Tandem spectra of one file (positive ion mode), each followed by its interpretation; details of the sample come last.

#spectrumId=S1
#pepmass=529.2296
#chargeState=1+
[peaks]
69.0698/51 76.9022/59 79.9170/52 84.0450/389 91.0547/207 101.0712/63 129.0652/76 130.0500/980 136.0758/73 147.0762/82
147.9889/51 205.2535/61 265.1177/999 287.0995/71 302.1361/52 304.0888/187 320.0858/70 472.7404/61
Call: The ion is C26H33N4O8+. Likely class: Carboxylic acids and derivatives. It comes off at 5.2 min.
Assigned peaks: 304.0888 C23H12O+•; 302.1361 C12H20N3O6+; 287.0995 C10H15N4O6+; 147.9889 C3H2NO6+; 147.0762 C5H11N2O3+; 136.0758 C8H10NO+; 130.0500 C5H8NO3+; 101.0712 C4H9N2O+; 91.0547 C7H7+; 84.0450 C4H6NO+; 69.0698 C5H9+

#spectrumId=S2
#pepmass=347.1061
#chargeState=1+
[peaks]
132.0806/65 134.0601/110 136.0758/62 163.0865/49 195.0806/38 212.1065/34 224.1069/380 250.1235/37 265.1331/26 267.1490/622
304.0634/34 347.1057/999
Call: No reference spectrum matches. Formula: undetermined. Fragments with one fitting formula: 136.0758 C8H10NO+, 134.0601 C8H8NO+. It comes off at 5.1 min.

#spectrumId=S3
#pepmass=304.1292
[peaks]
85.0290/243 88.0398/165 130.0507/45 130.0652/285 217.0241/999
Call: Ion formula probably C15H18N3O4+. It comes off at 5.2 min.

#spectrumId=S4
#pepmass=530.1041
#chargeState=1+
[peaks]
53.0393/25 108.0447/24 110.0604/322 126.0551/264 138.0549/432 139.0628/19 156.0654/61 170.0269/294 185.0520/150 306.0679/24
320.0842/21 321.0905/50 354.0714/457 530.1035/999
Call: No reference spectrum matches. Formula: undetermined. Fragments with one fitting formula: 126.0551 C6H8NO2+, 110.0604 C6H8NO+, 108.0447 C6H6NO+, 53.0393 C4H5+. It comes off at 5.2 min.

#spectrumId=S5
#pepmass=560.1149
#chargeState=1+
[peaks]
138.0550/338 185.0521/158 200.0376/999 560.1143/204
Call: Ion C22H24F2N3O10S+, likely [M+H]+ of C22H23F2N3O10S; structure open. It comes off at 5.1 min.
Possible structures for C22H23F2N3O10S [M+H]+ (probability): COc1ccnc(CS(=O)c2nc3ccc(OC(F)F)cc3n2C2OC(C(=O)O)C(O)C(O)C2O)c1OC (in silico) 0.17; other 0.83
Assigned peaks: 560.1143 C22H24F2N3O10S+ (precursor); 138.0550 C7H8NO2+

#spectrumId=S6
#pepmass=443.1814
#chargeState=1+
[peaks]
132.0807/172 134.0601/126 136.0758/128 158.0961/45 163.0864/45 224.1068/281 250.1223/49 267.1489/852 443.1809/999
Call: Ion C23H27N2O7+, likely [M+H]+ of C23H26N2O7; structure open. It comes off at 5.1 min.

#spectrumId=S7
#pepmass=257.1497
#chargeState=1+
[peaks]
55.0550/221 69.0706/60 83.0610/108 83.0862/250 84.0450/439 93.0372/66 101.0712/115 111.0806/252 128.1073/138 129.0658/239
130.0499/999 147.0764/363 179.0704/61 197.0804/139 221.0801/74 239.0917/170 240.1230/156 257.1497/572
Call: Ion C12H21N2O4+, likely [M+H]+ of C12H20N2O4; structure open. Likely class: Carboxylic acids and derivatives. It comes off at 5.4 min.
Possible structures for C12H20N2O4 [M+H]+ (probability): N(2)-[(2E)-3-methylhex-2-enoyl]-glutamine, CCCC(C)=CC(=O)NC(CCC(N)=O)C(=O)O 0.17; 5-amino-2-(hept-2-enoylamino)-5-oxopentanoic acid, CCCCC=CC(=O)NC(CCC(N)=O)C(=O)O (in silico) 0.06; other 0.77
Assigned peaks: 257.1497 C12H21N2O4+ (precursor); 240.1230 C12H18NO4+ (NH3 lost); 179.0704 C10H11O3+ (C2H10N2O lost); 147.0764 C5H11N2O3+ (C7H10O lost); 130.0499 C5H8NO3+ (C7H13NO lost); 129.0658 C5H9N2O2+ (C7H12O2 lost); 128.1073 C7H14NO+ (C5H7NO3 lost); 111.0806 C7H11O+ (C5H10N2O3 lost); 101.0712 C4H9N2O+ (C8H12O3 lost); 84.0450 C4H6NO+ (C8H15NO3 lost); 83.0862 C6H11+ (C6H10N2O4 lost); 83.0610 C4H7N2+ (C8H14O4 lost); 69.0706 C5H9+ (C7H12N2O4 lost); 55.0550 C4H7+

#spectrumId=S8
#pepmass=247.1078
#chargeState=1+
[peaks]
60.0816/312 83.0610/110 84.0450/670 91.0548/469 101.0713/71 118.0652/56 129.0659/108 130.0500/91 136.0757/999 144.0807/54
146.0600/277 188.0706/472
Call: [M+H-H2O]+ of C13H16N2O4, probably Phenylacetylglutamine, NC(=O)CCC(NC(=O)Cc1ccccc1)C(=O)O. Likely class: Carboxylic acids and derivatives. It comes off at 5.2 min.
Possible structures for C13H16N2O4 [M+H-H2O]+ (probability): Phenylacetylglutamine, NC(=O)CCC(NC(=O)Cc1ccccc1)C(=O)O 0.76; other 0.24
Assigned peaks: 188.0706 C11H10NO2+ (C2H5NO lost); 146.0600 C9H8NO+ (C4H7NO2 lost); 144.0807 C10H10N+ (C3H5NO3 lost); 136.0757 C8H10NO+ (C5H5NO2 lost); 130.0500 C5H8NO3+ (C8H7N lost); 129.0659 C5H9N2O2+ (C8H6O lost); 118.0652 C8H8N+ (C5H7NO3 lost); 101.0713 C4H9N2O+ (C9H6O2 lost); 91.0548 C7H7+ benzyl/tropylium; 84.0450 C4H6NO+ (C9H9NO2 lost); 83.0610 C4H7N2+ (C9H8O3 lost); 60.0816 C3H10N+ (C10H5NO3 lost)

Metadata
Source: Homo sapiens
Study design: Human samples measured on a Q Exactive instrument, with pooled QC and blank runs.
Run details: method: Q Exactive
Data set: data grenoble-08-06-2020-blabla
